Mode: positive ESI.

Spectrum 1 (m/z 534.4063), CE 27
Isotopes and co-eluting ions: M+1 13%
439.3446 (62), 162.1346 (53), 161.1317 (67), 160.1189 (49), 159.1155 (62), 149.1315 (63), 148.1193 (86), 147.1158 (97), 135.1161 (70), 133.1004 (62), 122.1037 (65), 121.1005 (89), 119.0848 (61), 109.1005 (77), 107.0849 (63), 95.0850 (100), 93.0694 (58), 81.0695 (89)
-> Tentative composition C32H54NO5+. The selected precursor is its M+2 isotope peak. Elutes at 5.7 min.

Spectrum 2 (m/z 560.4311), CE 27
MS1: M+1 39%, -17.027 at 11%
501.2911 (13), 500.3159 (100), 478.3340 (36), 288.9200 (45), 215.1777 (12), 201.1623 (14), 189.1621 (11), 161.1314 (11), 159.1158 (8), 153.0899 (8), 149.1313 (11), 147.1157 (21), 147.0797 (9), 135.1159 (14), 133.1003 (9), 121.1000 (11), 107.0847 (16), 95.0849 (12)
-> Low-mass fragments fit 161.1314 C12H17+, 159.1158 C12H15+, 149.1313 C11H17+, 147.1157 C11H15+, 135.1159 C10H15+, 133.1003 C10H13+, 121.1000 C9H13+, 107.0847 C8H11+, 95.0849 C7H11+. Elutes at 5.7 min.

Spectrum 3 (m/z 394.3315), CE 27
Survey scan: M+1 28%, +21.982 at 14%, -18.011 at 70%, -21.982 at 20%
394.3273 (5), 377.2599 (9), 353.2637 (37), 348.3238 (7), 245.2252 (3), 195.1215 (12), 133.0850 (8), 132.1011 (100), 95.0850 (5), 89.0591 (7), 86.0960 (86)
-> Tentatively the lipid FA 18:2 amide of leucine (C24H43NO3, [M+H]+). Elutes at 5.7 min.
Peaks:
  394.3273 precursor
  348.3238 C23H42NO+
  132.1011 C6H14NO2+
  95.0850 C7H11+
  86.0960 C5H12N+

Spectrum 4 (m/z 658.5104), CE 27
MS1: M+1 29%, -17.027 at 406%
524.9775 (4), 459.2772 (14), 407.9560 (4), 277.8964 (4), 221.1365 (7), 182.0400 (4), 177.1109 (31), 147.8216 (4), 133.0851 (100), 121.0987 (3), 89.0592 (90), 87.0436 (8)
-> C33H72NO11+; most likely C33H68O11 as [M+NH4]+. No structure assigned. Elutes at 5.7 min.
Chance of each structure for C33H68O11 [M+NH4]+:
  C13-Alcohol-10-ethoxylate, CCCCCCCCCCCCCOCCOCCOCCOCCOCCOCCOCCOCCOCCOCCO: 23%
  CCCCCCCCCCCC(C)OCCOCCOCCOCCOCCOCCOCCOCCOCCOCCO: 20%
  CC(C)CCCCCCCCCCOCCOCCOCCOCCOCCOCCOCCOCCOCCOCCO: 5%
  none of these: 52%
Peaks:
  459.2772 C20H43O11+
  221.1365 C10H21O5+
  177.1109 C8H17O4+
  133.0851 C6H13O3+
  89.0592 C4H9O2+
  87.0436 C4H7O2+

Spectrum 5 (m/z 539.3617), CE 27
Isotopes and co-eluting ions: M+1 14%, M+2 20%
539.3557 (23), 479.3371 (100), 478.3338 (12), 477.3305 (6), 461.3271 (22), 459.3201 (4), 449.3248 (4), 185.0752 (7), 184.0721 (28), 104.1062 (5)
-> Neutral losses: C2H4O2 to 479.3371. Low-mass fragments fit 104.1062 C5H14NO+. Elutes at 5.8 min.

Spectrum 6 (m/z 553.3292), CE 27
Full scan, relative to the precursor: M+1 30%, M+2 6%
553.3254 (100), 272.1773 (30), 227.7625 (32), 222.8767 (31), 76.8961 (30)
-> Tentative composition C32H50KO5+. Another ion of the same compound would help confirm this. Elutes at 5.8 min.

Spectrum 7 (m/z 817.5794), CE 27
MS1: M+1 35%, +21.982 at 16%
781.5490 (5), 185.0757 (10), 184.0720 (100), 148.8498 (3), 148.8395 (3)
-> Tentatively the lipid PC 36:3;O2 (C44H82NO10P, [M+H]+). The selected precursor is its M+1 isotope peak. Elutes at 5.8 min.

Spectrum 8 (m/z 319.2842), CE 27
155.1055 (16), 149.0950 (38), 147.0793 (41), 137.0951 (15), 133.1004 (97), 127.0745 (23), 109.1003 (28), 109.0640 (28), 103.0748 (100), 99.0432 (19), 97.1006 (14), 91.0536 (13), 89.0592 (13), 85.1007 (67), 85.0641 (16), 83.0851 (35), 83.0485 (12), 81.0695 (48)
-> Tentative composition C18H39O4+. The spectrum may be mixed. Elutes at 5.8 min.
Peaks:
  155.1055 C9H15O2+
  137.0951 C9H13O+
  133.1004 C10H13+
  127.0745 C7H11O2+
  109.1003 C8H13+
  109.0640 C7H9O+
  103.0748 C5H11O2+
  99.0432 C5H7O2+
  97.1006 C7H13+
  91.0536 C7H7+
  85.1007 C6H13+
  85.0641 C5H9O+
  83.0851 C6H11+
  83.0485 C5H7O+
  81.0695 C6H9+

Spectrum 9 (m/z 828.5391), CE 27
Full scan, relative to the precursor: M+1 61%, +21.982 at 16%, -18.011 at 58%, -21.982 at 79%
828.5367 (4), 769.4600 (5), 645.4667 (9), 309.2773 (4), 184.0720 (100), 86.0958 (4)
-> C44H79NO11P+; most likely C44H78NO11P as [M+H]+. No structure assigned. Elutes at 5.8 min.
Chance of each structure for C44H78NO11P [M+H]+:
  CCCCCC=CCC1C(=CC2OC2CCCC(=O)OC(COC(=O)CCCCCCCCCCCCCCC)COP(=O)([O-])OCC[N+](C)(C)C)C(=O)CC1O: 46%
  CCCCCCCCCCCCCCCC(=O)OCC(COP(=O)([O-])OCC[N+](C)(C)C)OC(=O)CCCC=CCC1OC1C=C1C(=O)CC(O)C1CCCCC: 7%
  none of these: 47%
Peaks:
  828.5367 precursor
  769.4600 C41H70O11P+
  309.2773 C20H37O2+
  184.0720 C5H15NO4P+

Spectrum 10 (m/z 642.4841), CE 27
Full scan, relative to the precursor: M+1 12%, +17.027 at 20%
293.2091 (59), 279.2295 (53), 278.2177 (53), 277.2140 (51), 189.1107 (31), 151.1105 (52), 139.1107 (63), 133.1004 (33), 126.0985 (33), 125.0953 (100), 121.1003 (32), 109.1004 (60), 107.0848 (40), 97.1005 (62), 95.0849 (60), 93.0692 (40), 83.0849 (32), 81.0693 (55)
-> Tentative formulas, best first: C38H64N3O5+, score 0.50. Low-mass fragments fit 151.1105 C10H15O+, 139.1107 C9H15O+, 133.1004 C10H13+, 125.0953 C8H13O+, 121.1003 C9H13+, 109.1004 C8H13+, 107.0848 C8H11+, 97.1005 C7H13+, 95.0849 C7H11+, 93.0692 C7H9+, 83.0849 C6H11+, 81.0693 C6H9+. Elutes at 5.8 min.

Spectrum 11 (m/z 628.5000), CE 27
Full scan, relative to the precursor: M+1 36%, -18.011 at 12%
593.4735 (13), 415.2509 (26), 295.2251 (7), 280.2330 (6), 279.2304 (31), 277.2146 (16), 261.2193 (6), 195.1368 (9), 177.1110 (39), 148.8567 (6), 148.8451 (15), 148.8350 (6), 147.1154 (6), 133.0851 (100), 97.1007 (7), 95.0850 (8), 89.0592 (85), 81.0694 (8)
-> Tentative composition C32H70NO10+. Elutes at 5.8 min.
Chance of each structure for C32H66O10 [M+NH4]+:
  CCCCCCCCCCCCCCOCCOCCOCCOCCOCCOCCOCCOCCOCCO: 39%
  none of these: 61%
Peaks:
  415.2509 C18H39O10+
  295.2251 C18H31O3+
  279.2304 C18H31O2+
  277.2146 C18H29O2+
  261.2193 C18H29O+
  195.1368 C12H19O2+
  177.1110 C8H17O4+
  147.1154 C11H15+
  133.0851 C6H13O3+
  97.1007 C7H13+
  95.0850 C7H11+
  89.0592 C4H9O2+
  81.0694 C6H9+

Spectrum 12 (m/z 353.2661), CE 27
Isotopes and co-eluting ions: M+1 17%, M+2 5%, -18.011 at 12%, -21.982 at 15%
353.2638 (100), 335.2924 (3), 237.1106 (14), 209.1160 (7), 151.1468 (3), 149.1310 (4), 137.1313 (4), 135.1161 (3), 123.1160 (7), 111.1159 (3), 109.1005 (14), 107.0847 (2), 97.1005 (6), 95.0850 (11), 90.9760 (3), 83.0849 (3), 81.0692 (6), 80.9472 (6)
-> Tentative composition C19H38NaO4+. Elutes at 5.9 min.
Peaks:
  353.2638 precursor
  151.1468 C11H19+
  149.1310 C11H17+
  137.1313 C10H17+
  135.1161 C10H15+
  123.1160 C9H15+
  111.1159 C8H15+
  109.1005 C8H13+
  107.0847 C8H11+
  97.1005 C7H13+
  95.0850 C7H11+
  83.0849 C6H11+
  81.0692 C6H9+

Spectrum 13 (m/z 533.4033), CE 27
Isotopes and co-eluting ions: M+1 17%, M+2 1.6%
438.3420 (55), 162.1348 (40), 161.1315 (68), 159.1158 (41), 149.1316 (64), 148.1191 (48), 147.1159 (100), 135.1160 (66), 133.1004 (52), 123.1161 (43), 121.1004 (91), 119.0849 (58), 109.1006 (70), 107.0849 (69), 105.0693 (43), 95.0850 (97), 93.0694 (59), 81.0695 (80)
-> C32H54NO5+; most likely C32H50O5 as [M+NH4]+. No structure assigned. The selected precursor is its M+1 isotope peak. Elutes at 5.9 min.

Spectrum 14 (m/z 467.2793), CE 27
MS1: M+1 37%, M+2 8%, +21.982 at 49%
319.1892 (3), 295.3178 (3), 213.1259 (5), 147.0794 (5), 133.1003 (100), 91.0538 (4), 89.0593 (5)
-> Tentative composition C29H39O5+. Elutes at 5.9 min.
Chance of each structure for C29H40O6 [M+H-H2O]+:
  CCCc1ccc(C2OC(C(O)CO)C3OC(c4ccc(CCC)cc4)OC(CCC)C3O2)cc1: 23%
  none of these: 77%
Peaks:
  213.1259 C15H17O+
  147.0794 C10H11O+
  133.1003 C10H13+
  91.0538 C7H7+

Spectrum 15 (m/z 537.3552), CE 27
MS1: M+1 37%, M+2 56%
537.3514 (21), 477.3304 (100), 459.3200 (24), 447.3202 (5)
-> Tentative composition C32H50NaO5+. Elutes at 5.9 min.
Chance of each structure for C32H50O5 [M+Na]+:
  Alisol B 23-acetate, CC(=O)OC(CC(C)C1=C2CC(O)C3C4(C)CCC(=O)C(C)(C)C4CCC3(C)C2(C)CC1)C1OC1(C)C: 37%
  Integracide B, C=C(CCC(C)C1CC=C2C3=C(C(O)C(OC(C)=O)C21C)C1(C)CC(O)C(O)C(C)(C)C1CC3)C(C)C: 9%
  none of these: 54%
Peaks:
  537.3514 precursor
  477.3304 C30H46NaO3+
  459.3200 C30H44NaO2+
  447.3202 C29H44NaO2+

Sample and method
Sample origin: Helicoverpa armigera
Instrument: Thermo Fusion Tribrid Orbitrap
This injection: treatment: artificial diet (control); method: positive mode; medium: artificial diet; material: whole larvae; time: early response (0.5-6 h); sample source: Early
Project: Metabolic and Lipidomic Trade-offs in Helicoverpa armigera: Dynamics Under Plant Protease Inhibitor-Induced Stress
